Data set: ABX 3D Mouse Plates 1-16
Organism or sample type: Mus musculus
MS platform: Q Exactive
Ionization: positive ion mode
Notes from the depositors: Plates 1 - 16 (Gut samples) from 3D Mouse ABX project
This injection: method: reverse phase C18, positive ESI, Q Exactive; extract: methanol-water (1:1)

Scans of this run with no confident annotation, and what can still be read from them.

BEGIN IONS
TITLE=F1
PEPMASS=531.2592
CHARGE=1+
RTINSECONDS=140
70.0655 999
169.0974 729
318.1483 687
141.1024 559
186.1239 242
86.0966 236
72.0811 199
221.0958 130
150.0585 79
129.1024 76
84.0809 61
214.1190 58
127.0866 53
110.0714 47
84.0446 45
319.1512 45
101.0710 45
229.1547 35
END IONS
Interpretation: Best ion formula, uncertain: C22H39N6O7S+.
Peaks: 70.0655: C4H8N+ | 72.0811: C4H10N+ | 84.0446: C4H6NO+ | 84.0809: C5H10N+ | 86.0966: C5H12N+ | 101.0710: C4H9N2O+ | 110.0714: C5H8N3+ | 127.0866: C6H11N2O+ | 141.1024: C7H13N2O+ | 150.0585: C5H12NO2S+ | 169.0974: C8H13N2O2+ | 186.1239: C8H16N3O2+ | 214.1190: C9H16N3O3+
Chance of each structure for C22H38N6O7S [M+H]+: CSCCC(NC(=O)C(C)NC(=O)C1CCCN1C(=O)C(NC(=O)C(N)CC(N)=O)C(C)C)C(=O)O (in silico) 0.17 | none of these 0.83

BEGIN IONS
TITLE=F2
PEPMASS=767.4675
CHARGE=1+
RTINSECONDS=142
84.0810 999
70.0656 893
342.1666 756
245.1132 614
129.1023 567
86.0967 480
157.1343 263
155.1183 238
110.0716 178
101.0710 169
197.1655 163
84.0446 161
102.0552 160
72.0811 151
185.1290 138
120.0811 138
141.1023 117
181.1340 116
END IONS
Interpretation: Best ion formula, uncertain: C36H63N8O10+.
Peaks: 70.0656: C4H8N+ | 72.0811: C4H10N+ | 84.0446: C4H6NO+ | 84.0810: C5H10N+ | 86.0967: C5H12N+ | 101.0710: C4H9N2O+ | 102.0552: C4H8NO2+ | 110.0716: C5H8N3+ | 120.0811: C8H10N+ | 141.1023: C7H13N2O+ | 155.1183: C8H15N2O+ | 157.1343: C8H17N2O+ | 181.1340: C10H17N2O+ | 185.1290: C9H17N2O2+ | 197.1655: C11H21N2O+ | 245.1132: C10H17N2O5+

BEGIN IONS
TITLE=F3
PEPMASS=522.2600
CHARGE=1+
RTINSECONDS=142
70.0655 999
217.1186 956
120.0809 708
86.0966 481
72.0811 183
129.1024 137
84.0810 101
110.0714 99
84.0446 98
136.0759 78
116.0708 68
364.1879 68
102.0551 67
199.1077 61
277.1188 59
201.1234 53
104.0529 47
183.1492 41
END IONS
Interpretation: Best ion formula, uncertain: C25H42NNaO7P+. The call may need more than this one scan.
Peaks: 70.0655: C4H8N+ | 72.0811: C4H10N+ | 84.0446: C4H6NO+ | 84.0810: C5H10N+ | 86.0966: C5H12N+ | 102.0551: C4H8NO2+ | 116.0708: C5H10NO2+ | 120.0809: C8H10N+ | 136.0759: C8H10NO+ | 277.1188: C10H23NaO5P+

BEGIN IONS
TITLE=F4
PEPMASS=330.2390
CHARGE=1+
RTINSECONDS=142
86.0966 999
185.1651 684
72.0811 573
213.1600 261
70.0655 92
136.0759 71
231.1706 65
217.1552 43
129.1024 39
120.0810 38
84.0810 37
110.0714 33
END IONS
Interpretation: Ion C16H32N3O4+, likely [M+H]+ of C16H31N3O4; structure open. Likely class: Polypeptides.
Peaks: 70.0655: C4H8N+ | 72.0811: C4H10N+ | 86.0966: C5H12N+ | 136.0759: C8H10NO+ | 185.1651: C10H21N2O+ | 213.1600: C11H21N2O2+ | 217.1552: C10H21N2O3+ | 231.1706: C11H23N2O3+ (loss of C5H9NO)
Chance of each structure for C16H31N3O4 [M+H]+: Leu-Val-Val, CC(C)CC(N)C(=O)NC(C(=O)NC(C(=O)O)C(C)C)C(C)C 0.11 | Ile-Val-Val, CCC(C)C(N)C(=O)NC(C(=O)NC(C(=O)O)C(C)C)C(C)C 0.05 | Val-Ile-Val, CCC(C)C(NC(=O)C(N)C(C)C)C(=O)NC(C(=O)O)C(C)C 0.05 | Val-Leu-Val, CC(C)CC(NC(=O)C(N)C(C)C)C(=O)NC(C(=O)O)C(C)C 0.03 | none of these 0.76

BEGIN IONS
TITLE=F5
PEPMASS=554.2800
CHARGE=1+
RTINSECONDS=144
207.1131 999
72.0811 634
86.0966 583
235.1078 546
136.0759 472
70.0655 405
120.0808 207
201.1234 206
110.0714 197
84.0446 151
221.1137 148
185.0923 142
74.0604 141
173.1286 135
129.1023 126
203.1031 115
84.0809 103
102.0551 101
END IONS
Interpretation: Best ion formula, uncertain: C25H40N5O9+.
Peaks: 70.0655: C4H8N+ | 72.0811: C4H10N+ | 74.0604: C3H8NO+ | 84.0446: C4H6NO+ | 84.0809: C5H10N+ | 86.0966: C5H12N+ | 102.0551: C4H8NO2+ | 110.0714: C5H8N3+ | 120.0808: C8H10N+ | 136.0759: C8H10NO+ | 173.1286: C8H17N2O2+ | 185.0923: C8H13N2O3+ | 201.1234: C9H17N2O3+ | 203.1031: C8H15N2O4+ | 207.1131: C11H15N2O2+ | 221.1137: C8H17N2O5+ | 235.1078: C12H15N2O3+

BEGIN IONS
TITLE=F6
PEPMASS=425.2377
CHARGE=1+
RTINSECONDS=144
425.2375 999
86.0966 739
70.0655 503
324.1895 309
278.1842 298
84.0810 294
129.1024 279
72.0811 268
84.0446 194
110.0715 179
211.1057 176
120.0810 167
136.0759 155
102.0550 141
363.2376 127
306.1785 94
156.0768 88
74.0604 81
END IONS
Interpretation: Best ion formula, uncertain: C18H34N4NaO6+.
Peaks: 70.0655: C4H8N+ | 72.0811: C4H10N+ | 74.0604: C3H8NO+ | 84.0446: C4H6NO+ | 84.0810: C5H10N+ | 86.0966: C5H12N+ | 102.0550: C4H8NO2+ | 110.0715: C5H8N3+ | 120.0810: C8H10N+ | 136.0759: C8H10NO+ | 156.0768: C6H10N3O2+ | 211.1057: C8H16N2NaO3+ | 278.1842: C13H25N3NaO2+ | 306.1785: C14H25N3NaO3+ | 324.1895: C14H27N3NaO4+ | 363.2376: C17H32N4NaO3+ (loss of CH2O3) | 425.2375: C18H34N4NaO6+ (precursor)

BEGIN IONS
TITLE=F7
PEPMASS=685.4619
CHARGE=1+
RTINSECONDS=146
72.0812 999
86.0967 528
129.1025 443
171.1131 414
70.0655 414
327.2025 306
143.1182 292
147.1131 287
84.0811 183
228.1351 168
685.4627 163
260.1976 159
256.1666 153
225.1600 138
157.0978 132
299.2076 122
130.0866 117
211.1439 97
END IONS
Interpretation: Ion C32H61N8O8+, likely [M+H]+ of C32H60N8O8; structure open.
Peaks: 70.0655: C4H8N+ | 72.0812: C4H10N+ | 84.0811: C5H10N+ | 86.0967: C5H12N+ | 130.0866: C6H12NO2+ | 143.1182: C7H15N2O+ | 147.1131: C6H15N2O2+ | 157.0978: C7H13N2O2+ | 171.1131: C8H15N2O2+ | 211.1439: C11H19N2O2+ | 225.1600: C12H21N2O2+ | 228.1351: C10H18N3O3+ | 256.1666: C12H22N3O3+ | 260.1976: C12H26N3O3+ | 299.2076: C14H27N4O3+ | 685.4627: C32H61N8O8+ (precursor)

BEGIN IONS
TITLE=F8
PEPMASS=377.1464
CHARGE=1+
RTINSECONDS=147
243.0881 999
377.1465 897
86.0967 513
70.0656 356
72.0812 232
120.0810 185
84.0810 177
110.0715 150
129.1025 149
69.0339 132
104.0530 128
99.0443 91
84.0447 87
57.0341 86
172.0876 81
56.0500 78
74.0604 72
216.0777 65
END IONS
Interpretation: Likely Riboflavin, Cc1cc2nc3c(=O)[nH]c(=O)nc-3n(CC(O)C(O)C(O)CO)c2cc1C (C17H20N4O6, [M+H]+). Likely class: Pteridines and derivatives.
Peaks: 56.0500: C3H6N+ | 57.0341: C3H5O+ | 69.0339: C4H5O+ | 70.0656: C4H8N+ | 72.0812: C4H10N+ | 74.0604: C3H8NO+ | 84.0447: C4H6NO+ | 84.0810: C5H10N+ | 86.0967: C5H12N+ | 99.0443: C5H7O2+ | 110.0715: C5H8N3+ | 120.0810: C8H10N+ | 172.0876: C10H10N3+ | 216.0777: C11H10N3O2+ | 243.0881: C12H11N4O2+ from *n1c2nc(=O)[nH]c(=O)c-2nc2cc(C)c(C)cc21 | 377.1465: C17H21N4O6+ (precursor)
Chance of each structure for C17H20N4O6 [M+H]+: Riboflavin, Cc1cc2nc3c(=O)[nH]c(=O)nc-3n(CC(O)C(O)C(O)CO)c2cc1C 0.87 | none of these 0.13

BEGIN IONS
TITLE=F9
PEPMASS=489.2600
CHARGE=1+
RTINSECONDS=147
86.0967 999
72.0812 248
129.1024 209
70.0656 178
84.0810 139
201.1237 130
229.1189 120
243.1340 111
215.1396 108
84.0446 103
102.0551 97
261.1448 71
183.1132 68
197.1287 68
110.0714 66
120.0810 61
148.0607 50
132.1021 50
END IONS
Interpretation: Ranked ion formulas (unconfirmed): C26H37N2O7+ 0.54. Under C26H37N2O7+: main product ions: 261.1448 C11H21N2O5+, 243.1340 C11H19N2O4+, 229.1189 C10H17N2O4+, 215.1396 C10H19N2O3+, 201.1237 C9H17N2O3+, 197.1287 C10H17N2O2+, 183.1132 C9H15N2O2+, 148.0607 C5H10NO4+, 132.1021 C6H14NO2+, 120.0810 C8H10N+, 102.0551 C4H8NO2+, 86.0967 C5H12N+, 84.0810 C5H10N+, 84.0446 C4H6NO+, 72.0812 C4H10N+, 70.0656 C4H8N+.

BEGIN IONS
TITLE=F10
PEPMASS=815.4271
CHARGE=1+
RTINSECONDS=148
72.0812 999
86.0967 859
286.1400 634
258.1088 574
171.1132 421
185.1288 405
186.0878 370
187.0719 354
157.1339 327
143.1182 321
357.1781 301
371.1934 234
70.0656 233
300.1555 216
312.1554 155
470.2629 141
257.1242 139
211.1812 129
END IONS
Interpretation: Small ions: 171.1132 C8H15N2O2+, 157.1339 C8H17N2O+, 143.1182 C7H15N2O+, 86.0967 C5H12N+, 72.0812 C4H10N+, 70.0656 C4H8N+. Often a marker: 86.0967 (leucine or isoleucine immonium), 70.0656 (proline immonium); isomers are possible.

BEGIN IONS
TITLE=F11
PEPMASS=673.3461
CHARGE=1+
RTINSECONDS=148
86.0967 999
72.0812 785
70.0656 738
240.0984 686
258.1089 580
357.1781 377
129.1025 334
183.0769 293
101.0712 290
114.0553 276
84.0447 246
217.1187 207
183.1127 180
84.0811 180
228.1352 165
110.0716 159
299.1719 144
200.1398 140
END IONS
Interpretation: Small ions: 114.0553 C5H8NO2+, 110.0716 C5H8N3+, 101.0712 C4H9N2O+, 86.0967 C5H12N+, 84.0811 C5H10N+, 84.0447 C4H6NO+, 72.0812 C4H10N+, 70.0656 C4H8N+. Often a marker: 110.0716 (histidine immonium), 86.0967 (leucine or isoleucine immonium), 84.0811 (lysine or pipecolate immonium); isomers are possible.

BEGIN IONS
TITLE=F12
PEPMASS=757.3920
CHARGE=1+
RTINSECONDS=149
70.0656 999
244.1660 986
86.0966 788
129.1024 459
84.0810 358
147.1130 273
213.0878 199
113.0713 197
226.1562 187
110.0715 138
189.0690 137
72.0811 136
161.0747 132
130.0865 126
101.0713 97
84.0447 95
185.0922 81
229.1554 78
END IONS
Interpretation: Small ions: 147.1130 C6H15N2O2+, 130.0865 C6H12NO2+, 113.0713 C5H9N2O+, 110.0715 C5H8N3+, 101.0713 C4H9N2O+, 86.0966 C5H12N+, 84.0810 C5H10N+, 84.0447 C4H6NO+, 72.0811 C4H10N+, 70.0656 C4H8N+. Often a marker: 86.0966 (leucine or isoleucine immonium), 84.0810 (lysine or pipecolate immonium), 70.0656 (proline immonium); isomers are possible.

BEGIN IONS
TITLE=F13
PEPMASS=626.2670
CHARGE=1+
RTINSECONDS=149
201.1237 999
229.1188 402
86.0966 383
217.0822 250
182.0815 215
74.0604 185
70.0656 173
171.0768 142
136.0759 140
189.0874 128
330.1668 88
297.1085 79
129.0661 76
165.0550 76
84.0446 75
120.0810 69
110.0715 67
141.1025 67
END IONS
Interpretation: Tentatively CC(C)CC(NC(=O)C(N)CC(=O)O)C(=O)NC(C(=O)NC(CC(=O)O)C(=O)NC(Cc1ccc(O)cc1)C(=O)O)C(C)O or a related isomer (C27H39N5O12, [M+H]+). Likely class: Polypeptides.
Peaks: 70.0656: C4H8N+ | 74.0604: C3H8NO+ | 84.0446: C4H6NO+ | 86.0966: C5H12N+ | 110.0715: C5H8N3+ | 120.0810: C8H10N+ | 129.0661: C5H9N2O2+ | 136.0759: C8H10NO+ | 141.1025: C7H13N2O+ | 165.0550: C9H9O3+ | 171.0768: C7H11N2O3+ | 182.0815: C9H12NO3+ | 189.0874: C7H13N2O4+ | 201.1237: C9H17N2O3+ | 217.0822: C8H13N2O5+ | 229.1188: C10H17N2O4+ | 297.1085: C13H17N2O6+ | 330.1668: C14H24N3O6+
Chance of each structure for C27H39N5O12 [M+H]+: CC(C)CC(NC(=O)C(N)CC(=O)O)C(=O)NC(C(=O)NC(CC(=O)O)C(=O)NC(Cc1ccc(O)cc1)C(=O)O)C(C)O 0.52 | none of these 0.48

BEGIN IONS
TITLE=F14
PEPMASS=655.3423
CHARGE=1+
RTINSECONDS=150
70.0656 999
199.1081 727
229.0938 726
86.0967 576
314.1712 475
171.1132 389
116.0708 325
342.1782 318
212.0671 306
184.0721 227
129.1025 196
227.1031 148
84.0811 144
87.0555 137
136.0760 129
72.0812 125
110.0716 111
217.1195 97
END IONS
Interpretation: Ion C28H47N8O10+, likely [M+H]+ of C28H46N8O10; structure open.
Peaks: 70.0656: C4H8N+ | 72.0812: C4H10N+ | 84.0811: C5H10N+ | 86.0967: C5H12N+ | 87.0555: C3H7N2O+ | 110.0716: C5H8N3+ | 116.0708: C5H10NO2+ | 136.0760: C8H10NO+ | 171.1132: C8H15N2O2+ | 184.0721: C7H10N3O3+ | 199.1081: C9H15N2O3+ | 212.0671: C8H10N3O4+ | 227.1031: C10H15N2O4+ | 314.1712: C14H24N3O5+ | 342.1782: C14H24N5O5+

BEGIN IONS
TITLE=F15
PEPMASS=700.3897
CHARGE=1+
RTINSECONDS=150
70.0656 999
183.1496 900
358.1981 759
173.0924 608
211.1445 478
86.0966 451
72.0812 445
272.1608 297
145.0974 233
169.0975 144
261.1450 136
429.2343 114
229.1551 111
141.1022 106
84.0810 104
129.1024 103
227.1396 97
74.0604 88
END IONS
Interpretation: Ion C31H54N7O11+, likely [M+H]+ of C31H53N7O11; structure open.
Peaks: 70.0656: C4H8N+ | 72.0812: C4H10N+ | 74.0604: C3H8NO+ | 84.0810: C5H10N+ | 86.0966: C5H12N+ | 141.1022: C7H13N2O+ | 145.0974: C6H13N2O2+ | 169.0975: C8H13N2O2+ | 173.0924: C7H13N2O3+ | 183.1496: C10H19N2O+ | 211.1445: C11H19N2O2+ | 227.1396: C11H19N2O3+ | 229.1551: C11H21N2O3+ | 272.1608: C12H22N3O4+
Chance of each structure for C31H53N7O11 [M+H]+: CC(C)CC(NC(=O)C1CCCN1C(=O)C(C)NC(=O)C(NC(=O)C(C)NC(=O)C(N)C(C)O)C(C)C)C(=O)NC(CCC(=O)O)C(=O)O (in silico) 0.13 | none of these 0.87
